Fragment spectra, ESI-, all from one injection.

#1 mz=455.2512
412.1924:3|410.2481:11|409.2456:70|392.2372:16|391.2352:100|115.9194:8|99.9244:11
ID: Mass differences fit CH2O2 to 409.2456, CH2O2 + H2O to 391.2352. No formula scored well. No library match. The spectrum may be mixed. Retention time: 13.7 min. CE 30.

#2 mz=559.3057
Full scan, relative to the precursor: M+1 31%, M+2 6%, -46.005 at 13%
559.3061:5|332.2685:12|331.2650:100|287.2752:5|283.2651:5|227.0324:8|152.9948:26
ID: The ion is C28H48O9P-. Retention time: 13.7 min. CE 30.

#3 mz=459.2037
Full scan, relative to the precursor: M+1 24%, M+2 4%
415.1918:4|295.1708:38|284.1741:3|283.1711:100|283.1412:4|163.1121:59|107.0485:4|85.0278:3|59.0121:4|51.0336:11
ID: Mass differences fit C6H8O6 to 283.1711. Candidate ion formulas, none certain: C23H31N4O4S- (80% of fragment height). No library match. Retention time: 13.6 min. CE 30.

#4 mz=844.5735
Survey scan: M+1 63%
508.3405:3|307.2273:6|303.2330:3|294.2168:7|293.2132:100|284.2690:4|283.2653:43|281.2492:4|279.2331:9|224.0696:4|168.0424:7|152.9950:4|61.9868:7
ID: Ion C45H83NO11P-, likely [M+HCOO]- of C44H82NO9P; structure open. Estimated probability 0.82. Retention time: 13.7 min. CE 30.
Assigned peaks: m/z 279.2331 C18H31O2-

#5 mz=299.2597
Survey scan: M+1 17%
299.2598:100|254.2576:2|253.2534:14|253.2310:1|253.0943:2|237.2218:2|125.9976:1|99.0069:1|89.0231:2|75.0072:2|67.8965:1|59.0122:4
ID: Mass differences fit CH2O2 to 253.2534. Candidate ion formulas, none certain: C18H35O3- (71% of fragment height). If C18H35O3-: assigned ions: 253.2534 C17H33O-, 237.2218 C16H29O-, 89.0231 C3H5O3-, 75.0072 C2H3O3-, 59.0122 C2H3O2-. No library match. Retention time: 13.6 min. CE 30.

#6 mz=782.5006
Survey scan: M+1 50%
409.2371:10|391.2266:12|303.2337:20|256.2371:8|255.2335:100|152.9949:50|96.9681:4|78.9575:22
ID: The ion is C42H73NO10P-. Class: Glycerophospholipids. Estimated probability 1.00. Retention time: 13.6 min. CE 30.
Assigned peaks: m/z 152.9949 C3H6O5P- | m/z 78.9575 O3P-

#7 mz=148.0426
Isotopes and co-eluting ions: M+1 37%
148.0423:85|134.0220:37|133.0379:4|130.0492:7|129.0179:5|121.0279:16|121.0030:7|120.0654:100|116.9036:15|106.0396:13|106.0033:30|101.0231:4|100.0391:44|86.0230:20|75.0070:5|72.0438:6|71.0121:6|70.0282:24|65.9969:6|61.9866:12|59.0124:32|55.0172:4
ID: Mass differences fit CH4S to 100.0391. By mass alone: 86.0230 C3H4NO2-, 72.0438 C3H6NO-, 71.0121 C3H3O2-, 70.0282 C3H4NO-, 59.0124 C2H3O2-. No formula scored well. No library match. Retention time: 13.6 min. CE 30.

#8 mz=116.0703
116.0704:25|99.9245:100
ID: Tentative composition C5H10NO2-. The spectrum may be mixed. Retention time: 13.6 min. CE 30.

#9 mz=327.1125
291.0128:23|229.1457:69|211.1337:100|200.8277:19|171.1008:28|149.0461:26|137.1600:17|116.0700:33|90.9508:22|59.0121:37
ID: By mass alone: 116.0700 C5H10NO2-, 59.0121 C2H3O2-. No formula scored well. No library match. Retention time: 13.7 min. CE 30.

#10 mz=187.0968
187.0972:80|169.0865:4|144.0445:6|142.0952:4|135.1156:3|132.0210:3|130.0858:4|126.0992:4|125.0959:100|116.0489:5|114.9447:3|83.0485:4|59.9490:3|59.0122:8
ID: Tentatively Azelaic acid, O=C(O)CCCCCCCC(=O)O (C9H16O4, [M-H]-). Class: Fatty Acyls. A better scan would help confirm this. Estimated probability 0.51. Retention time: 13.7 min. CE 30.
Possible structures for C9H16O4 [M-H]- (probability): Azelaic acid, O=C(O)CCCCCCCC(=O)O: 0.51 | 3-ethylheptanedioic acid, CCC(CCCC(=O)O)CC(=O)O: 0.06 | 3,4-dimethylheptanedioic acid, CC(CCC(=O)O)C(C)CC(=O)O: 0.05 | something else: 0.38
Assigned peaks: m/z 187.0972 C9H15O4- (precursor) | m/z 125.0959 C8H13O- loss of CH2O3 | m/z 83.0485 C5H7O- | m/z 59.0122 C2H3O2-

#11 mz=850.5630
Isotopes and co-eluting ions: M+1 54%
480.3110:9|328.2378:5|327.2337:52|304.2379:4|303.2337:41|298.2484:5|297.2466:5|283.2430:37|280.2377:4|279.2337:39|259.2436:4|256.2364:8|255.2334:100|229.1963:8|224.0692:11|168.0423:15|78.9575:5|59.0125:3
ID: Likely the lipid PC 38:6 (C46H80NO8P, [M+HCOO]-). A better scan would help confirm this. Estimated probability 0.87. Retention time: 13.7 min. CE 30.
Assigned peaks: m/z 283.2430 C21H31- | m/z 255.2334 C16H31O2- | m/z 229.1963 C17H25- | m/z 78.9575 O3P-

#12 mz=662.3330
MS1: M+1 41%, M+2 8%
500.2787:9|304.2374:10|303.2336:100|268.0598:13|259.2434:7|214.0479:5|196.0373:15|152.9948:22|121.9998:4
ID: Ion C31H53NO12P-, likely [M-H]- of C31H54NO12P; structure open. Estimated probability 0.74. Retention time: 13.6 min. CE 30.
Possible structures for C31H54NO12P [M-H]- (probability): CCCCCC=CCC=CCC=CCC=CCCCC(=O)OCC(O)COP(=O)(O)OCCNCC1(O)OCC(O)C(O)C1O (in silico): 0.07 | CCCCCC=CCC=CCC=CCC=CCCCC(=O)OC(CO)COP(=O)(O)OCCNCC1(O)OCC(O)C(O)C1O (in silico): 0.06 | something else: 0.87
Assigned peaks: m/z 268.0598 C15H10NO4- | m/z 259.2434 C19H31- | m/z 152.9948 C3H6O5P-

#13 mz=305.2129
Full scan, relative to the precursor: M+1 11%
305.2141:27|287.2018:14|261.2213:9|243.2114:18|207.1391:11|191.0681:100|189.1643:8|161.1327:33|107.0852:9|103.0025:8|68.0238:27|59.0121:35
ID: Tentative composition C19H29O3-. Another ion of the same compound would help confirm this. Estimated probability 0.51. Retention time: 13.7 min. CE 30.
Assigned peaks: m/z 287.2018 C19H27O2- loss of H2O | m/z 261.2213 C18H29O- loss of CO2 | m/z 243.2114 C18H27- loss of CH2O3 | m/z 207.1391 C13H19O2- loss of C6H10O | m/z 191.0681 C11H11O3- | m/z 189.1643 C14H21- | m/z 161.1327 C12H17- | m/z 107.0852 C8H11- | m/z 59.0121 C2H3O2-

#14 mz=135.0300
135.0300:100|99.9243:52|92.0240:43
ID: Tentative composition C5H3N4O-. The spectrum may be mixed. Retention time: 13.6 min. CE 30.

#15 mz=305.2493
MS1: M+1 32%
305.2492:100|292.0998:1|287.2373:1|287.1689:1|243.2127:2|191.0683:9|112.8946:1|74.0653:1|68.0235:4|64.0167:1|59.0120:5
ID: Tentative composition C20H33O2-. May be an in-source fragment. Retention time: 13.7 min. CE 30.

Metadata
Species: Mus musculus
Mass spectrometer: Thermo Q Exactive Orbitrap
Material: kidney
Treatment: unilateral ischemia-reperfusion (UIR)
Time: day 21 after surgery
Strain: C57BL/6
Method: negative mode
Run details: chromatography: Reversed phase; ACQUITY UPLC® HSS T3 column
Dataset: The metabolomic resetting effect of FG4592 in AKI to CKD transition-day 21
